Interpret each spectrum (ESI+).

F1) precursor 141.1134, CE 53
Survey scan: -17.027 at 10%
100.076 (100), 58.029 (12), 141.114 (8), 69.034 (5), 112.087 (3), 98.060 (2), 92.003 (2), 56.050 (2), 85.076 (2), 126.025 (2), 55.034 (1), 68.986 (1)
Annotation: Ion formula probably C6H13N4+. This scan alone may not settle the call. tR 27.5 min.

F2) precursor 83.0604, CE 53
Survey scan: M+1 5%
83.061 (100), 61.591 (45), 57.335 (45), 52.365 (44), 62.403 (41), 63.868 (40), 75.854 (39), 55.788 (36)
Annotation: Composition C4H7N2+; not identified further. This scan alone may not settle the call. Much of the strong signal is not assigned to this ion. tR 27.6 min.

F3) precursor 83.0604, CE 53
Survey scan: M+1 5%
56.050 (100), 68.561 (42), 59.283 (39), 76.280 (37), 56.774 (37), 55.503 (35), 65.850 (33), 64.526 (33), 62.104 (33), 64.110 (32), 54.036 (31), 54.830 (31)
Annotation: Composition C4H7N2+; not identified further. This scan alone may not settle the call. Much of the strong signal is not assigned to this ion. tR 27.6 min.

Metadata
Source: Mus musculus
Mass spectrometer: Thermo Q Exactive Orbitrap
Study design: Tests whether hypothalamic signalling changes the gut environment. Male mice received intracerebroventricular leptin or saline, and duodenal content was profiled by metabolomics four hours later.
Dose: 3 µg per mouse
Treatment: intracerebroventricular leptin
Time: 4 h after injection
Material: duodenum intestinal content
Run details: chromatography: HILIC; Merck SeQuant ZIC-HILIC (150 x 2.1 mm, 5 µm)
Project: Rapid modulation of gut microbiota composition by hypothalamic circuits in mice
